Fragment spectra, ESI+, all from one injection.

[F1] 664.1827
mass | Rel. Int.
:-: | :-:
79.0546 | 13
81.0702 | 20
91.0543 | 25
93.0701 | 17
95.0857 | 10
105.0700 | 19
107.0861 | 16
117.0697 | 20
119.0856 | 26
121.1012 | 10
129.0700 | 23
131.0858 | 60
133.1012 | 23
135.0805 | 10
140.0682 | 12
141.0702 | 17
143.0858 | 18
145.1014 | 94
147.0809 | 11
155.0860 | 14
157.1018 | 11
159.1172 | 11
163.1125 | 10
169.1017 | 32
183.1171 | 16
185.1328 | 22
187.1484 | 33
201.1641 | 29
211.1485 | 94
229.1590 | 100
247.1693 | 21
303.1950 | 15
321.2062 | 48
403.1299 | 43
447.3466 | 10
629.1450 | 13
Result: Mass differences fit H2O + NH3 to 629.1450. By mass alone: 169.1017 C13H13+, 163.1125 C11H15O+, 159.1172 C12H15+, 157.1018 C12H13+, 155.0860 C12H11+, 145.1014 C11H13+, 143.0858 C11H11+, 141.0702 C11H9+, 135.0805 C9H11O+, 133.1012 C10H13+, 131.0858 C10H11+, 129.0700 C10H9+, 121.1012 C9H13+, 119.0856 C9H11+, 117.0697 C9H9+, 107.0861 C8H11+, 105.0700 C8H9+, 95.0857 C7H11+, 93.0701 C7H9+, 91.0543 C7H7+, 81.0702 C6H9+, 79.0546 C6H7+. Commonly read as 91.0543 (benzyl or tropylium), though other structures fit. Candidate ion formulas, none certain: C37H30NO11+ 0.40. Eluted at 7.6 min.

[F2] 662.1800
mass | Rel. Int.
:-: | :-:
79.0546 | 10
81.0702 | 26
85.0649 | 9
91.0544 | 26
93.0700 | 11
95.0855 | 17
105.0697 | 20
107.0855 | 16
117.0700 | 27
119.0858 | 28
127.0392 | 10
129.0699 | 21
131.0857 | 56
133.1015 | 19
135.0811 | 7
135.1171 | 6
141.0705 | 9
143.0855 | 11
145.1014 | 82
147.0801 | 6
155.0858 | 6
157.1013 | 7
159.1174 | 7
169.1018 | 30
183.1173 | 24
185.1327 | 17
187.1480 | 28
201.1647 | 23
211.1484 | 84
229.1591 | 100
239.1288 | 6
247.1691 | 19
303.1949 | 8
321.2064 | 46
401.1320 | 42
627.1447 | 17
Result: Mass differences fit H2O + NH3 to 627.1447. By mass alone: 169.1018 C13H13+, 159.1174 C12H15+, 157.1013 C12H13+, 155.0858 C12H11+, 145.1014 C11H13+, 143.0855 C11H11+, 141.0705 C11H9+, 135.1171 C10H15+, 135.0811 C9H11O+, 133.1015 C10H13+, 131.0857 C10H11+, 129.0699 C10H9+, 127.0392 C6H7O3+, 119.0858 C9H11+, 117.0700 C9H9+, 107.0855 C8H11+, 105.0697 C8H9+, 95.0855 C7H11+, 93.0700 C7H9+, 91.0544 C7H7+, 85.0649 C5H9O+, 81.0702 C6H9+, 79.0546 C6H7+. Commonly read as 91.0544 (benzyl or tropylium), though other structures fit. Eluted at 7.7 min.

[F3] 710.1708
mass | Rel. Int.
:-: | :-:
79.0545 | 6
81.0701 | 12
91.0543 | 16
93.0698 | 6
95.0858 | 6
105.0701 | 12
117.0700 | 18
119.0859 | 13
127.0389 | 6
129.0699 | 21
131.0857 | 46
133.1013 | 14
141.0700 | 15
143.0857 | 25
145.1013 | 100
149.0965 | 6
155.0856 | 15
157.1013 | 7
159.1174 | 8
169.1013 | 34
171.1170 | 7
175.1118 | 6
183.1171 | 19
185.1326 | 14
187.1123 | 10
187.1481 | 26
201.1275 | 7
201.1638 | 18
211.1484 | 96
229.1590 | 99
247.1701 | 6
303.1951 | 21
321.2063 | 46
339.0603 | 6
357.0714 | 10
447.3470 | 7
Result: Candidate ion formulas, none certain: C34H32NO16+ 0.52. The first would be C34H28O16 as [M+NH4]+. Under C34H32NO16+: fragments: 247.1701 C16H23O2+, 229.1590 C16H21O+, 211.1484 C16H19+, 201.1638 C15H21+, 201.1275 C14H17O+, 187.1481 C14H19+, 187.1123 C13H15O+, 185.1326 C14H17+, 183.1171 C14H15+, 175.1118 C12H15O+, 171.1170 C13H15+, 169.1013 C13H13+, 159.1174 C12H15+, 157.1013 C12H13+, 155.0856 C12H11+, 149.0965 C10H13O+, 145.1013 C11H13+, 143.0857 C11H11+, 141.0700 C11H9+, 133.1013 C10H13+, 131.0857 C10H11+, 129.0699 C10H9+, 127.0389 C6H7O3+, 119.0859 C9H11+, 117.0700 C9H9+, 105.0701 C8H9+, 95.0858 C7H11+, 93.0698 C7H9+, 91.0543 C7H7+, 81.0701 C6H9+, 79.0545 C6H7+. Eluted at 8.0 min.

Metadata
Sample origin: Pseudo-nitzschia hasleana
Acquired on: Q-Exactive
Preparation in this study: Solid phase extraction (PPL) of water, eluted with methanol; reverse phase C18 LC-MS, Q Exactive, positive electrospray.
Extract: filtered (DOM)
Material: culture dissolved organic matter
Project: Pseudonitzschia Metabolomes
